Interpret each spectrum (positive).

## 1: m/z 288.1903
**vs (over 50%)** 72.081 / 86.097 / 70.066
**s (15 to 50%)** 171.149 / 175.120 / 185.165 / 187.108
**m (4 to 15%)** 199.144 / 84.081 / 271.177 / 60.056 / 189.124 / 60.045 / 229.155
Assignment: Fragments with one fitting formula: 171.149 C9H19N2O+, 86.097 C5H12N+, 84.081 C5H10N+, 72.081 C4H10N+, 70.066 C4H8N+, 60.045 C2H6NO+. Possible markers: 86.097 (leucine or isoleucine immonium), 70.066 (proline immonium). Elutes at 0.4 min.

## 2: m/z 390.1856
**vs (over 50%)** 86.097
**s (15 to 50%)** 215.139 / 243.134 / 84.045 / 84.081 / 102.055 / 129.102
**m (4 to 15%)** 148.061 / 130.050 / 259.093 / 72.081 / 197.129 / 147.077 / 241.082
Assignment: [M+H]+ of C16H27N3O8; a weak lead is Leu-Glu-Glu, CC(C)CC(N)C(=O)NC(CCC(=O)O)C(=O)NC(CCC(=O)O)C(=O)O or something close to it. Class: Polypeptides. Elutes at 0.4 min.
Fragment ions: m/z 259.093 C10H15N2O6+; m/z 243.134 C11H19N2O4+; m/z 241.082 C10H13N2O5+; m/z 215.139 C10H19N2O3+; m/z 197.129 C10H17N2O2+; m/z 148.061 C5H10NO4+; m/z 147.077 C5H11N2O3+; m/z 130.050 C5H8NO3+; m/z 102.055 C4H8NO2+; m/z 86.097 C5H12N+; m/z 84.081 C5H10N+; m/z 84.045 C4H6NO+; m/z 72.081 C4H10N+
Chance of each structure for C16H27N3O8 [M+H]+: Leu-Glu-Glu, CC(C)CC(N)C(=O)NC(CCC(=O)O)C(=O)NC(CCC(=O)O)C(=O)O: 0.40; Ile-Glu-Glu, CCC(C)C(N)C(=O)NC(CCC(=O)O)C(=O)NC(CCC(=O)O)C(=O)O: 0.06; none of these: 0.54

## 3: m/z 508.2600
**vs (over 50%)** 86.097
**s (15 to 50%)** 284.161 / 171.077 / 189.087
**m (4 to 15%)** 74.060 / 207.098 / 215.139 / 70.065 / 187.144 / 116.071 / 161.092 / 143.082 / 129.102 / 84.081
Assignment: Ion C20H38N5O10+, likely [M+H]+ of C20H37N5O10; structure open. Elutes at 0.4 min.
Fragment ions: m/z 284.161 C13H22N3O4+; m/z 215.139 C10H19N2O3+; m/z 207.098 C7H15N2O5+; m/z 189.087 C7H13N2O4+; m/z 187.144 C9H19N2O2+; m/z 171.077 C7H11N2O3+; m/z 161.092 C6H13N2O3+; m/z 143.082 C6H11N2O2+; m/z 116.071 C5H10NO2+; m/z 86.097 C5H12N+; m/z 84.081 C5H10N+; m/z 74.060 C3H8NO+; m/z 70.065 C4H8N+

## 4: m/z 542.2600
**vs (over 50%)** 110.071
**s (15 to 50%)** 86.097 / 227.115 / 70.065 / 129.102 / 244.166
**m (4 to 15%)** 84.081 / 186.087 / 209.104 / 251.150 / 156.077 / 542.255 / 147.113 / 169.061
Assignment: Fragments with one fitting formula: 169.061 C7H9N2O3+, 156.077 C6H10N3O2+, 147.113 C6H15N2O2+, 110.071 C5H8N3+, 86.097 C5H12N+, 84.081 C5H10N+, 70.065 C4H8N+. Possible markers: 110.071 (histidine immonium), 86.097 (leucine or isoleucine immonium), 70.065 (proline immonium). Elutes at 0.4 min.

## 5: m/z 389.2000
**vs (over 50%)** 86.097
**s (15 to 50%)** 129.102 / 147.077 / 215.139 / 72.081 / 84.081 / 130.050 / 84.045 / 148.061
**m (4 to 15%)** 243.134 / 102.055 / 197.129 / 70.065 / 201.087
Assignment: Fragments with one fitting formula: 147.077 C5H11N2O3+, 130.050 C5H8NO3+, 102.055 C4H8NO2+, 86.097 C5H12N+, 84.081 C5H10N+, 84.045 C4H6NO+, 72.081 C4H10N+, 70.065 C4H8N+. Possible markers: 86.097 (leucine or isoleucine immonium), 84.081 (lysine or pipecolate immonium), 84.045 (glutamate or glutamine fragment). Elutes at 0.4 min.

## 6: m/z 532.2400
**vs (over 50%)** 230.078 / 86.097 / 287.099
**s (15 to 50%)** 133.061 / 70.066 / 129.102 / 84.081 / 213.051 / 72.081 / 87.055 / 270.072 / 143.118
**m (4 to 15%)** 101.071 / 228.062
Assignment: Fragments with one fitting formula: 143.118 C7H15N2O+, 101.071 C4H9N2O+, 87.055 C3H7N2O+, 86.097 C5H12N+, 84.081 C5H10N+, 72.081 C4H10N+, 70.066 C4H8N+. Possible markers: 84.081 (lysine or pipecolate immonium), 70.066 (proline immonium). Formula candidates: C25H34N5O8+ (100% of fragment height). Elutes at 0.4 min.

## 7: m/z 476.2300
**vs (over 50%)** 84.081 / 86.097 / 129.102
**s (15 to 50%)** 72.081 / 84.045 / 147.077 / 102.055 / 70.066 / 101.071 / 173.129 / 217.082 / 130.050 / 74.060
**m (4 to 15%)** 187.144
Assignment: Fragments with one fitting formula: 173.129 C8H17N2O2+, 147.077 C5H11N2O3+, 130.050 C5H8NO3+, 102.055 C4H8NO2+, 101.071 C4H9N2O+, 86.097 C5H12N+, 84.081 C5H10N+, 84.045 C4H6NO+, 74.060 C3H8NO+, 72.081 C4H10N+, 70.066 C4H8N+. Possible markers: 86.097 (leucine or isoleucine immonium), 84.081 (lysine or pipecolate immonium), 84.045 (glutamate or glutamine fragment). Elutes at 0.4 min.

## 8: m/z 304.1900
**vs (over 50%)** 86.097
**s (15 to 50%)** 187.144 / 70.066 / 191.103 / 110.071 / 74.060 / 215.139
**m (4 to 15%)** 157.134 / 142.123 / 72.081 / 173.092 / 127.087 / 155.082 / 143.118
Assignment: Fragments with one fitting formula: 157.134 C8H17N2O+, 143.118 C7H15N2O+, 142.123 C8H16NO+, 127.087 C6H11N2O+, 110.071 C5H8N3+, 86.097 C5H12N+, 74.060 C3H8NO+, 72.081 C4H10N+, 70.066 C4H8N+. Possible markers: 110.071 (histidine immonium), 86.097 (leucine or isoleucine immonium), 70.066 (proline immonium). Elutes at 0.4 min.

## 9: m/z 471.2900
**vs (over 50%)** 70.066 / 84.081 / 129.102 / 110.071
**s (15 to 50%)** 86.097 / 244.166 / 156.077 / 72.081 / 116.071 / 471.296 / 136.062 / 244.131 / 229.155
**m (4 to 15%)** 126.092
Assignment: Ion C21H39N6O6+, likely [M+H]+ of C21H38N6O6; structure open. A better scan would help confirm this. Elutes at 0.4 min.
Fragment ions: m/z 471.296 C21H39N6O6+ precursor; m/z 244.166 C11H22N3O3+; m/z 229.155 C11H21N2O3+; m/z 156.077 C6H10N3O2+; m/z 136.062 C5H6N5+; m/z 126.092 C7H12NO+; m/z 116.071 C5H10NO2+; m/z 110.071 C5H8N3+; m/z 86.097 C5H12N+; m/z 84.081 C5H10N+; m/z 72.081 C4H10N+; m/z 70.066 C4H8N+
Chance of each structure for C21H38N6O6 [M+H]+: CC(NC(=O)C(N)C(C)C)C(=O)NCC(=O)N1CCCC1C(=O)NC(CCCCN)C(=O)O (in silico): 0.15; none of these: 0.85

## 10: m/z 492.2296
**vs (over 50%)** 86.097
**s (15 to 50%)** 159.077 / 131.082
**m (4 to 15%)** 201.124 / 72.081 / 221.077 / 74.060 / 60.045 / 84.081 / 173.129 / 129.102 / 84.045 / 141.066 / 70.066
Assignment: Ion C19H34N5O10+, likely [M+H]+ of C19H33N5O10; structure open. Class: Polypeptides. A better scan would help confirm this. Elutes at 0.5 min.
Fragment ions: m/z 221.077 C7H13N2O6+; m/z 201.124 C9H17N2O3+; m/z 173.129 C8H17N2O2+; m/z 159.077 C6H11N2O3+; m/z 141.066 C6H9N2O2+; m/z 131.082 C5H11N2O2+; m/z 86.097 C5H12N+; m/z 84.081 C5H10N+; m/z 84.045 C4H6NO+; m/z 74.060 C3H8NO+; m/z 72.081 C4H10N+; m/z 70.066 C4H8N+; m/z 60.045 C2H6NO+
Chance of each structure for C19H33N5O10 [M+H]+: CC(C)CC(NC(=O)C(N)CC(=O)O)C(=O)NC(CO)C(=O)NC(CO)C(=O)NC(C)C(=O)O (in silico): 0.11; none of these: 0.89

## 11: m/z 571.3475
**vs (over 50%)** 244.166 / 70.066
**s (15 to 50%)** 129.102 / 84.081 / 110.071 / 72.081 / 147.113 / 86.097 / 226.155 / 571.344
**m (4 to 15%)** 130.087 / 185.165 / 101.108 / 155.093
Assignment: Tentative composition C26H47N6O8+. Elutes at 0.5 min.
Fragment ions: m/z 571.344 C26H47N6O8+ precursor; m/z 244.166 C11H22N3O3+; m/z 226.155 C11H20N3O2+; m/z 185.165 C10H21N2O+; m/z 155.093 C6H11N4O+; m/z 147.113 C6H15N2O2+; m/z 130.087 C6H12NO2+; m/z 110.071 C5H8N3+; m/z 101.108 C5H13N2+; m/z 86.097 C5H12N+; m/z 84.081 C5H10N+; m/z 72.081 C4H10N+; m/z 70.066 C4H8N+

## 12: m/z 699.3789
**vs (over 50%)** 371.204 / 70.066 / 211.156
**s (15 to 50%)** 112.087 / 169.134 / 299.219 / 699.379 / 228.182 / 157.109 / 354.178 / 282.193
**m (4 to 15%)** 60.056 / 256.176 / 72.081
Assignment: Fragments with one fitting formula: 169.134 C9H17N2O+, 157.109 C6H13N4O+, 112.087 C5H10N3+, 72.081 C4H10N+, 70.066 C4H8N+. Possible markers: 70.066 (proline immonium). Elutes at 0.5 min.

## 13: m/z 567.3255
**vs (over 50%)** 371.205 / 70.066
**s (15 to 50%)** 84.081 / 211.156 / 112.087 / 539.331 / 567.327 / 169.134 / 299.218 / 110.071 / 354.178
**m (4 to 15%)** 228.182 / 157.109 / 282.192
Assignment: Tentative composition C25H43N8O7+. Another ion of the same compound would help confirm this. Elutes at 0.5 min.
Fragment ions: m/z 567.327 C25H43N8O7+ precursor; m/z 539.331 C24H43N8O6+ (loss of CO); m/z 371.205 C15H27N6O5+; m/z 354.178 C15H24N5O5+; m/z 299.218 C13H27N6O2+; m/z 228.182 C10H22N5O+; m/z 211.156 C10H19N4O+; m/z 169.134 C9H17N2O+; m/z 157.109 C6H13N4O+; m/z 112.087 C5H10N3+; m/z 110.071 C5H8N3+; m/z 84.081 C5H10N+; m/z 70.066 C4H8N+

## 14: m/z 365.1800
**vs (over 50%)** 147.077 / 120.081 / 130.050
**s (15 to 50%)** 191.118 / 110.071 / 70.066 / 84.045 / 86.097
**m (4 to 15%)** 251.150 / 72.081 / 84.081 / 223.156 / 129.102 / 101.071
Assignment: [M+H]+ of C17H24N4O5; probably Ala-Phe-Gln, CC(N)C(=O)NC(Cc1ccccc1)C(=O)NC(CCC(N)=O)C(=O)O or a near isomer. Elutes at 0.5 min.
Fragment ions: m/z 251.150 C12H19N4O2+; m/z 223.156 C11H19N4O+; m/z 191.118 C11H15N2O+; m/z 147.077 C5H11N2O3+; m/z 130.050 C5H8NO3+; m/z 120.081 C8H10N+; m/z 110.071 C5H8N3+; m/z 101.071 C4H9N2O+; m/z 86.097 C5H12N+; m/z 84.081 C5H10N+; m/z 84.045 C4H6NO+; m/z 72.081 C4H10N+; m/z 70.066 C4H8N+
Chance of each structure for C17H24N4O5 [M+H]+: Ala-Phe-Gln, CC(N)C(=O)NC(Cc1ccccc1)C(=O)NC(CCC(N)=O)C(=O)O: 0.73; Phe-Ala-Gln, CC(NC(=O)C(N)Cc1ccccc1)C(=O)NC(CCC(N)=O)C(=O)O: 0.08; none of these: 0.19

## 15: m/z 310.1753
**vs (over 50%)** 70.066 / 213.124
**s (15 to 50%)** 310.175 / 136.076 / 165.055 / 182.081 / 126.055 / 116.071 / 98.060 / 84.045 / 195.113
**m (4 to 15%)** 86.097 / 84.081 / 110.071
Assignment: [M+H]+ of C15H23N3O4; probably Pro-Pro-Pro, O=C(O)C1CCCN1C(=O)C1CCCN1C(=O)C1CCCN1 or a near isomer. Class: Polypeptides. Elutes at 0.5 min.
Fragment ions: m/z 310.175 C15H24N3O4+ precursor; m/z 213.124 C10H17N2O3+ (loss of C5H7NO); m/z 195.113 C10H15N2O2+; m/z 182.081 C9H12NO3+; m/z 165.055 C9H9O3+; m/z 136.076 C8H10NO+; m/z 126.055 C6H8NO2+; m/z 116.071 C5H10NO2+; m/z 110.071 C5H8N3+; m/z 98.060 C5H8NO+; m/z 86.097 C5H12N+; m/z 84.081 C5H10N+; m/z 84.045 C4H6NO+; m/z 70.066 C4H8N+
Chance of each structure for C15H23N3O4 [M+H]+: Pro-Pro-Pro, O=C(O)C1CCCN1C(=O)C1CCCN1C(=O)C1CCCN1: 0.74; none of these: 0.26

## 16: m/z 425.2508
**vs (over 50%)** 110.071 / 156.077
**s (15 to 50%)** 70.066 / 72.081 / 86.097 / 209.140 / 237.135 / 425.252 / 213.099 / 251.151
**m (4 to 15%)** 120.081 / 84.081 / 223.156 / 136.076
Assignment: Ion C19H33N6O5+, likely [M+H]+ of C19H32N6O5; structure open. Elutes at 0.5 min.
Fragment ions: m/z 425.252 C19H33N6O5+ precursor; m/z 251.151 C12H19N4O2+; m/z 237.135 C11H17N4O2+; m/z 223.156 C11H19N4O+; m/z 213.099 C8H13N4O3+; m/z 209.140 C10H17N4O+; m/z 156.077 C6H10N3O2+; m/z 136.076 C8H10NO+; m/z 120.081 C8H10N+; m/z 110.071 C5H8N3+; m/z 86.097 C5H12N+; m/z 84.081 C5H10N+; m/z 72.081 C4H10N+; m/z 70.066 C4H8N+

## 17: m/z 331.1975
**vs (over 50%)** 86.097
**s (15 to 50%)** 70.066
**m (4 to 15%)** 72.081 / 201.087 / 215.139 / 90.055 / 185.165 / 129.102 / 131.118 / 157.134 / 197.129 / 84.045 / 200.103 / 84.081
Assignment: [M+H]+ of C14H26N4O5; a weak lead is Leu-Gln-Ala, CC(C)CC(N)C(=O)NC(CCC(N)=O)C(=O)NC(C)C(=O)O or something close to it. Elutes at 0.5 min.
Fragment ions: m/z 215.139 C10H19N2O3+; m/z 201.087 C8H13N2O4+; m/z 200.103 C8H14N3O3+; m/z 197.129 C10H17N2O2+; m/z 185.165 C10H21N2O+; m/z 157.134 C8H17N2O+; m/z 131.118 C6H15N2O+; m/z 90.055 C3H8NO2+; m/z 86.097 C5H12N+; m/z 84.081 C5H10N+; m/z 84.045 C4H6NO+; m/z 72.081 C4H10N+; m/z 70.066 C4H8N+

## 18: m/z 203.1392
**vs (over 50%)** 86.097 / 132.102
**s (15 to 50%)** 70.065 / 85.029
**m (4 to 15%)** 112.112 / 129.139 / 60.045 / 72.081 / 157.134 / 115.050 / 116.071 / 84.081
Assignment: [M+H]+ of C9H18N2O3; a weak lead is Ala-Leu, CC(C)CC(NC(=O)C(C)N)C(=O)O or something close to it. Class: Carboxylic acids and derivatives. Elutes at 0.5 min.
Fragment ions: m/z 157.134 C8H17N2O+ (loss of CH2O2); m/z 132.102 C6H14NO2+ (loss of C3H5NO); m/z 129.139 C7H17N2+ (loss of C2H2O3); m/z 116.071 C5H10NO2+ (loss of C4H9NO); m/z 115.050 C4H7N2O2+ (loss of C5H12O); m/z 112.112 C7H14N+ (loss of C2H5NO3); m/z 86.097 C5H12N+; m/z 85.029 C4H5O2+; m/z 84.081 C5H10N+; m/z 72.081 C4H10N+; m/z 70.065 C4H8N+; m/z 60.045 C2H6NO+
Chance of each structure for C9H18N2O3 [M+H]+: Ala-Leu, CC(C)CC(NC(=O)C(C)N)C(=O)O: 0.60; Ala-Ile, CCC(C)C(NC(=O)C(C)N)C(=O)O: 0.05; none of these: 0.35

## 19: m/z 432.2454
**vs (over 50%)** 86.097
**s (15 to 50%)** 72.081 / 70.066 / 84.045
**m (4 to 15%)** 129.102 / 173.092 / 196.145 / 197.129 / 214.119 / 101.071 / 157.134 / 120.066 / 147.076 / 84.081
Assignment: Tentative composition C18H34N5O7+. Elutes at 0.5 min.
Fragment ions: m/z 214.119 C9H16N3O3+; m/z 197.129 C10H17N2O2+; m/z 196.145 C10H18N3O+; m/z 173.092 C7H13N2O3+; m/z 157.134 C8H17N2O+; m/z 147.076 C5H11N2O3+; m/z 120.066 C4H10NO3+; m/z 101.071 C4H9N2O+; m/z 86.097 C5H12N+; m/z 84.081 C5H10N+; m/z 84.045 C4H6NO+; m/z 72.081 C4H10N+; m/z 70.066 C4H8N+

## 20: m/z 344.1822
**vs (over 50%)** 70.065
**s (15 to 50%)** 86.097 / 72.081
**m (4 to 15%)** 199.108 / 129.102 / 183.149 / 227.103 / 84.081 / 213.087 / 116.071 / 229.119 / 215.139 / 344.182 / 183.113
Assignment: [M+H]+ of C15H25N3O6; a weak lead is Glu-Val-Pro, CC(C)C(NC(=O)C(N)CCC(=O)O)C(=O)N1CCCC1C(=O)O or something close to it. Class: Carboxylic acids and derivatives. Elutes at 0.5 min.
Fragment ions: m/z 344.182 C15H26N3O6+ precursor; m/z 229.119 C10H17N2O4+; m/z 227.103 C10H15N2O4+; m/z 215.139 C10H19N2O3+; m/z 213.087 C9H13N2O4+; m/z 199.108 C9H15N2O3+; m/z 183.149 C10H19N2O+; m/z 183.113 C9H15N2O2+; m/z 116.071 C5H10NO2+; m/z 86.097 C5H12N+; m/z 84.081 C5H10N+; m/z 72.081 C4H10N+; m/z 70.065 C4H8N+
Chance of each structure for C15H25N3O6 [M+H]+: Glu-Val-Pro, CC(C)C(NC(=O)C(N)CCC(=O)O)C(=O)N1CCCC1C(=O)O: 0.54; Val-Glu-Pro, CC(C)C(N)C(=O)NC(CCC(=O)O)C(=O)N1CCCC1C(=O)O: 0.04; Pro-Glu-Val, CC(C)C(NC(=O)C(CCC(=O)O)NC(=O)C1CCCN1)C(=O)O: 0.04; none of these: 0.38

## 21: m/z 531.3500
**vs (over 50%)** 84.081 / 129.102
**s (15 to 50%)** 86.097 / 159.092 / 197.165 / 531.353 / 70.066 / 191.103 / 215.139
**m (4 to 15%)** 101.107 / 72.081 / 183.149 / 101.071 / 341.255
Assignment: Ion C24H47N6O7+, likely [M+H]+ of C24H46N6O7; structure open. Class: Carboxylic acids and derivatives. Elutes at 0.5 min.
Fragment ions: m/z 531.353 C24H47N6O7+ precursor; m/z 341.255 C17H33N4O3+; m/z 215.139 C10H19N2O3+; m/z 197.165 C11H21N2O+; m/z 191.103 C7H15N2O4+; m/z 183.149 C10H19N2O+; m/z 159.092 C10H11N2+; m/z 101.107 C5H13N2+; m/z 101.071 C4H9N2O+; m/z 86.097 C5H12N+; m/z 84.081 C5H10N+; m/z 72.081 C4H10N+; m/z 70.066 C4H8N+

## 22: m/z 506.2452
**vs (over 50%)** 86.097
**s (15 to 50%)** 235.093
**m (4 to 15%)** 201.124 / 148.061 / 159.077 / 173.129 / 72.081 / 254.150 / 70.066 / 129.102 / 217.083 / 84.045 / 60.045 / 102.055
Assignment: Tentative composition C20H36N5O10+. Elutes at 0.5 min.
Fragment ions: m/z 254.150 C12H20N3O3+; m/z 235.093 C8H15N2O6+; m/z 217.083 C8H13N2O5+; m/z 201.124 C9H17N2O3+; m/z 173.129 C8H17N2O2+; m/z 159.077 C6H11N2O3+; m/z 148.061 C5H10NO4+; m/z 102.055 C4H8NO2+; m/z 86.097 C5H12N+; m/z 84.045 C4H6NO+; m/z 72.081 C4H10N+; m/z 70.066 C4H8N+; m/z 60.045 C2H6NO+

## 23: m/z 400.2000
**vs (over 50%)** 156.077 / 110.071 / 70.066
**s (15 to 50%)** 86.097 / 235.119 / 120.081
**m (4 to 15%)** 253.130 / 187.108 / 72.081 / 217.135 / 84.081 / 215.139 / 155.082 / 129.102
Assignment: Fragments with one fitting formula: 156.077 C6H10N3O2+, 155.082 C7H11N2O2+, 120.081 C8H10N+, 110.071 C5H8N3+, 86.097 C5H12N+, 84.081 C5H10N+, 72.081 C4H10N+, 70.066 C4H8N+. Possible markers: 120.081 (phenylalanine immonium), 110.071 (histidine immonium), 86.097 (leucine or isoleucine immonium). Elutes at 0.5 min.

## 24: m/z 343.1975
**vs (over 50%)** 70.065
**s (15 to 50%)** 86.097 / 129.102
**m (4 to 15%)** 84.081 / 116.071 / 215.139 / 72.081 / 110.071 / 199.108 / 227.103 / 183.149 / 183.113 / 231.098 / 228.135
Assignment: [M+H]+ of C15H26N4O5; a weak lead is Leu-Asn-Pro, CC(C)CC(N)C(=O)NC(CC(N)=O)C(=O)N1CCCC1C(=O)O or something close to it. Elutes at 0.5 min.
Fragment ions: m/z 231.098 C9H15N2O5+; m/z 228.135 C10H18N3O3+; m/z 227.103 C10H15N2O4+; m/z 215.139 C10H19N2O3+; m/z 199.108 C9H15N2O3+; m/z 183.149 C10H19N2O+; m/z 183.113 C9H15N2O2+; m/z 116.071 C5H10NO2+; m/z 110.071 C5H8N3+; m/z 86.097 C5H12N+; m/z 84.081 C5H10N+; m/z 72.081 C4H10N+; m/z 70.065 C4H8N+
Chance of each structure for C15H26N4O5 [M+H]+: Leu-Asn-Pro, CC(C)CC(N)C(=O)NC(CC(N)=O)C(=O)N1CCCC1C(=O)O: 0.05; Gln-Val-Pro, CC(C)C(NC(=O)C(N)CCC(N)=O)C(=O)N1CCCC1C(=O)O: 0.04; Asn-Ile-Pro, CCC(C)C(NC(=O)C(N)CC(N)=O)C(=O)N1CCCC1C(=O)O: 0.04; none of these: 0.87

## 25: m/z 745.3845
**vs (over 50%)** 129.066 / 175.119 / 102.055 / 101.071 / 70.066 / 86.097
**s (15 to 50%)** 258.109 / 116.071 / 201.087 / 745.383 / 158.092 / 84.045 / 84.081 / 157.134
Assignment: Ion C30H53N10O12+, likely [M+H]+ of C30H52N10O12; structure open. Class: Polypeptides. Elutes at 0.5 min.
Fragment ions: m/z 745.383 C30H53N10O12+ precursor; m/z 258.109 C10H16N3O5+; m/z 201.087 C8H13N2O4+; m/z 175.119 C6H15N4O2+; m/z 158.092 C6H12N3O2+; m/z 157.134 C8H17N2O+; m/z 129.066 C5H9N2O2+; m/z 116.071 C5H10NO2+; m/z 102.055 C4H8NO2+; m/z 101.071 C4H9N2O+; m/z 86.097 C5H12N+; m/z 84.081 C5H10N+; m/z 84.045 C4H6NO+; m/z 70.066 C4H8N+

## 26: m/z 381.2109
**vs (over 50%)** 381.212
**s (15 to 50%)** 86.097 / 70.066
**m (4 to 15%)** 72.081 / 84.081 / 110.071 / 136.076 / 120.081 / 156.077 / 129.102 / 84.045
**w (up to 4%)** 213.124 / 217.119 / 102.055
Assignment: Tentative composition C16H30N4NaO5+. Another ion of the same compound would help confirm this. Elutes at 0.5 min.
Fragment ions: m/z 381.212 C16H30N4NaO5+ precursor; m/z 217.119 C9H17N2O4+; m/z 213.124 C10H17N2O3+; m/z 156.077 C6H10N3O2+; m/z 136.076 C8H10NO+; m/z 120.081 C8H10N+; m/z 110.071 C5H8N3+; m/z 102.055 C4H8NO2+; m/z 86.097 C5H12N+; m/z 84.081 C5H10N+; m/z 84.045 C4H6NO+; m/z 72.081 C4H10N+; m/z 70.066 C4H8N+

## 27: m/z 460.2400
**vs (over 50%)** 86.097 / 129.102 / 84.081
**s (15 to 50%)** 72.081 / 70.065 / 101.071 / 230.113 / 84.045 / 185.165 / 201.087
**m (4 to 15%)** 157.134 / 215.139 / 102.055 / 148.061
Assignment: Ion C19H34N5O8+, likely [M+H]+ of C19H33N5O8; structure open. Elutes at 0.5 min.
Fragment ions: m/z 230.113 C9H16N3O4+; m/z 215.139 C10H19N2O3+; m/z 201.087 C8H13N2O4+; m/z 185.165 C10H21N2O+; m/z 157.134 C8H17N2O+; m/z 148.061 C5H10NO4+; m/z 102.055 C4H8NO2+; m/z 101.071 C4H9N2O+; m/z 86.097 C5H12N+; m/z 84.081 C5H10N+; m/z 84.045 C4H6NO+; m/z 72.081 C4H10N+; m/z 70.065 C4H8N+

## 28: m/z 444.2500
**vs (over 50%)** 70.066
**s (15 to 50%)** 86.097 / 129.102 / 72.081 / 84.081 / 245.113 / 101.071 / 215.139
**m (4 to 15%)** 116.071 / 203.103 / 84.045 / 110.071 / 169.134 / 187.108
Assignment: Fragments with one fitting formula: 169.134 C9H17N2O+, 116.071 C5H10NO2+, 110.071 C5H8N3+, 101.071 C4H9N2O+, 86.097 C5H12N+, 84.081 C5H10N+, 84.045 C4H6NO+, 72.081 C4H10N+, 70.066 C4H8N+. Possible markers: 86.097 (leucine or isoleucine immonium), 84.081 (lysine or pipecolate immonium), 70.066 (proline immonium). Formula candidates: C24H34N3O5+ (100% of fragment height). Elutes at 0.5 min.

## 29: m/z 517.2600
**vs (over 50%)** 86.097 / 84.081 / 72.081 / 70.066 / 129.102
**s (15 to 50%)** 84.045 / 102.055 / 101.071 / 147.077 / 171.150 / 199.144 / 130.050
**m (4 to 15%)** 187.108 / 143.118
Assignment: Tentative composition C21H37N6O9+. A better scan would help confirm this. Elutes at 0.6 min.
Fragment ions: m/z 199.144 C10H19N2O2+; m/z 187.108 C8H15N2O3+; m/z 171.150 C9H19N2O+; m/z 147.077 C5H11N2O3+; m/z 143.118 C7H15N2O+; m/z 130.050 C5H8NO3+; m/z 102.055 C4H8NO2+; m/z 101.071 C4H9N2O+; m/z 86.097 C5H12N+; m/z 84.081 C5H10N+; m/z 84.045 C4H6NO+; m/z 72.081 C4H10N+; m/z 70.066 C4H8N+

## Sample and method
Organism or sample type: Mus musculus
Mass spectrometer: Q Exactive
Sample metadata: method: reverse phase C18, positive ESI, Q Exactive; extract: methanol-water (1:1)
Data set: ABX 3D Mouse Plates 1-16
Keywords: 3DMouse
